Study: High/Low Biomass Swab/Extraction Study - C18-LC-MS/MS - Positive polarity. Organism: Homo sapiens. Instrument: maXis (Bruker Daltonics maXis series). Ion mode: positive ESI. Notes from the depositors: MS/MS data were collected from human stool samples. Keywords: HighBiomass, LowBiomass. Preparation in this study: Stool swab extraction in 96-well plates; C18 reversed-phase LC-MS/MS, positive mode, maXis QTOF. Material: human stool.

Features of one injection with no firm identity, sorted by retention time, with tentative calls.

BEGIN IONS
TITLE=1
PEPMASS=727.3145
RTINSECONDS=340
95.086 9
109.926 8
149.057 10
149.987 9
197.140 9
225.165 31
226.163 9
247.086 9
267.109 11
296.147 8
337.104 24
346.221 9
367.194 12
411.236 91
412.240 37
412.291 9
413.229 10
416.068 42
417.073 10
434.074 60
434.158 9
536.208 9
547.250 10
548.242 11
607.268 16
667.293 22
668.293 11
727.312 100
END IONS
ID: Mass differences fit C2H4O2 to 667.293, C6H12O6 to 547.250. Fragments with one fitting formula: 95.086 C7H11+.

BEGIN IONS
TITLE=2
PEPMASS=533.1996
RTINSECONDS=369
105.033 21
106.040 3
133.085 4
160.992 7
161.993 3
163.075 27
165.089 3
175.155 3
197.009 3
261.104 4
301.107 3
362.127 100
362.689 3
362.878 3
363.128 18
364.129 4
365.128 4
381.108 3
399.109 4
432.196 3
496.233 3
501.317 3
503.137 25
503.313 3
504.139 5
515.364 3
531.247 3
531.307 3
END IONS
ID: Tentative formulas, best first: C22H33N2O13+, score 0.14.

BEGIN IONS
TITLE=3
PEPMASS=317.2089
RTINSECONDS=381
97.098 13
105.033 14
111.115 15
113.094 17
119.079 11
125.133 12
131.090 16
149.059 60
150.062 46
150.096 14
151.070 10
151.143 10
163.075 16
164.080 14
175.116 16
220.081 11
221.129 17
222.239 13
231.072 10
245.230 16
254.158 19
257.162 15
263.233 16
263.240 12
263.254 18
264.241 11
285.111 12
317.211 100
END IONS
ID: The ion is C18H30NaO3+. Another ion of the same compound would help confirm this.

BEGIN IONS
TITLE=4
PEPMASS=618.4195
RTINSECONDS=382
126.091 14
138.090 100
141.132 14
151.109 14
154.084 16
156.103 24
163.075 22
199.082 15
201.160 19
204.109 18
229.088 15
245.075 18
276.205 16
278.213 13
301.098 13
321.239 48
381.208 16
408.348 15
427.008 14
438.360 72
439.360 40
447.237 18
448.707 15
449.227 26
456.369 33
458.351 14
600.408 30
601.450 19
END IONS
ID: Mass differences fit H2O to 600.408, C6H10O5 to 456.369. Fragments with one fitting formula: 156.103 C8H14NO2+.

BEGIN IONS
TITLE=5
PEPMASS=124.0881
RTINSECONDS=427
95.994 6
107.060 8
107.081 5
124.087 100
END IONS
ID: Tentative composition C6H10N3+. A better scan would help confirm this.

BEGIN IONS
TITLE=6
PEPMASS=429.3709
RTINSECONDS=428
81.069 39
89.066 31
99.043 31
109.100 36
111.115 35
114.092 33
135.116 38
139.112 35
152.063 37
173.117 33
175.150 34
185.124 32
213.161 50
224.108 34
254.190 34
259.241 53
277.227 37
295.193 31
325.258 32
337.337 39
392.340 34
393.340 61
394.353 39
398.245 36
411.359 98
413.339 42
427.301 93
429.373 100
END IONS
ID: Tentative composition C29H49O2+. A better scan would help confirm this. Some main peaks are unassigned, so the spectrum may be mixed.

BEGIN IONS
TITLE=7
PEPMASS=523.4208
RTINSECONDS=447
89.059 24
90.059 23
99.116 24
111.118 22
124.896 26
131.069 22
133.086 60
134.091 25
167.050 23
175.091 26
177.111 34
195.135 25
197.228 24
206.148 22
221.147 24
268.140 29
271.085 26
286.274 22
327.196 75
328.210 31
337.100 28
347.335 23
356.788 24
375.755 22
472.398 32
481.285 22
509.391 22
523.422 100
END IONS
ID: The ion is C28H59O8+. A better scan would help confirm this. Some main peaks are unassigned, so the spectrum may be mixed.

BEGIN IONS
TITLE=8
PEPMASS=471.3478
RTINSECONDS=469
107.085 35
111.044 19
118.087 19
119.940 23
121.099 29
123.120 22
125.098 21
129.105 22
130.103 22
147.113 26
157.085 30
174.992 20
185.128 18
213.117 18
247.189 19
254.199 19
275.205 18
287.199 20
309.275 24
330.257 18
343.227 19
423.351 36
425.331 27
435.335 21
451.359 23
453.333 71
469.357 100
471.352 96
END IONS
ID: Tentative composition C30H47O4+. Some main peaks are unassigned, so the spectrum may be mixed.
